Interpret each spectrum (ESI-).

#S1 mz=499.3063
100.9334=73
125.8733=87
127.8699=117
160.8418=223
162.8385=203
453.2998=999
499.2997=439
Tentative composition C30H43O6-. A better scan would help confirm this. It comes off at 368 s. Collision energy 30.

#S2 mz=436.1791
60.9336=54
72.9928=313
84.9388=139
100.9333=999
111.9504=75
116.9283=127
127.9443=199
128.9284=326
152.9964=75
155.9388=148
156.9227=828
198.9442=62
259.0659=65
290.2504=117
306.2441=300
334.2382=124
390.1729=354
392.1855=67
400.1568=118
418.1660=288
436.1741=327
Mass differences fit CH2O2 to 390.1729. Low-mass fragments fit 72.9928 C2HO3-. It comes off at 369 s. Collision energy 30.

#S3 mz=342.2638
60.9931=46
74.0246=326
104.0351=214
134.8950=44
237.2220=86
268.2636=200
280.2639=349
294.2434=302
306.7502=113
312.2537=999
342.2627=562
Peaks explained: 312.2537 C18H34NO3-, 294.2434 C18H32NO2-, 280.2639 C18H34NO-, 74.0246 C2H4NO2-. [M-H]- of C19H37NO4; probably Ser-C16:0, CCCCCCCCCCCCCCCC(=O)NC(CO)C(=O)O or a near isomer. Class: Carboxylic acids and derivatives. It comes off at 370 s. Collision energy 30.
Structure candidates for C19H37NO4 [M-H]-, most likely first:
  Ser-C16:0, CCCCCCCCCCCCCCCC(=O)NC(CO)C(=O)O: 0.85
  something else: 0.15

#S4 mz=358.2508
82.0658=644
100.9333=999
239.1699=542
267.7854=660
Tentative composition C20H37ClNO2-. Another ion of the same compound would help confirm this. Some main peaks are unassigned, so the spectrum may be mixed. It comes off at 371 s. Collision energy 30.

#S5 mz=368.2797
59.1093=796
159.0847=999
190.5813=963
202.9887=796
Tentative composition C21H38NO4-. A better scan would help confirm this. Some main peaks are unassigned, so the spectrum may be mixed. It comes off at 371 s. Collision energy 30.

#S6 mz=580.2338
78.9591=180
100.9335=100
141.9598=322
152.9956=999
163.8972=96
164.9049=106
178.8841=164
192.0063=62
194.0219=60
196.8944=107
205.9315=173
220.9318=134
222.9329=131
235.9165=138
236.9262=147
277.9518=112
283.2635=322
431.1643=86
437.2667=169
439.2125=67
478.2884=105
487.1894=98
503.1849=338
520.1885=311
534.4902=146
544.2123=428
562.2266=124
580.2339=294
Candidate ion formulas, none certain: C25H43NO10PS-, score 0.12. Mass differences fit 2 H2O to 544.2123. It comes off at 372 s. Collision energy 30.

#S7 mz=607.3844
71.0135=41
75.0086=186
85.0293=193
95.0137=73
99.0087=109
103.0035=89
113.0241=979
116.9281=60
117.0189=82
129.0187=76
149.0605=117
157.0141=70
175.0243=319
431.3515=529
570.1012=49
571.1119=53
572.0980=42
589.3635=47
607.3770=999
Candidate ion formulas, none certain: C34H55O9-, score 0.80. Top candidate: [M-H]- of C34H56O9. Under C34H55O9-: assigned ions: 431.3515 C28H47O3-, 175.0243 C6H7O6-, 113.0241 C5H5O3-, 85.0293 C4H5O2-. It comes off at 372 s. Collision energy 30.

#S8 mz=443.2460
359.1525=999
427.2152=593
Candidate ion formulas, none certain: C26H36ClN2O2-, score 0.51; C23H39O6S-, score 0.38. Top candidate: [M-H]- of C26H37ClN2O2. Under C26H36ClN2O2-: fragments: 427.2152 C25H32ClN2O2-, 359.1525 C20H24ClN2O2-. It comes off at 373 s. Collision energy 30.

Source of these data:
Source: Mus musculus
Acquired on: Thermo Orbitrap Exploris 120
Strain: C57BL/6J
Treatment: sodium fluoride (gavage)
Time: 8 weeks
Dose: 24 mg/kg
Material: ileal contents
Extract: 80% methanol-water
Title: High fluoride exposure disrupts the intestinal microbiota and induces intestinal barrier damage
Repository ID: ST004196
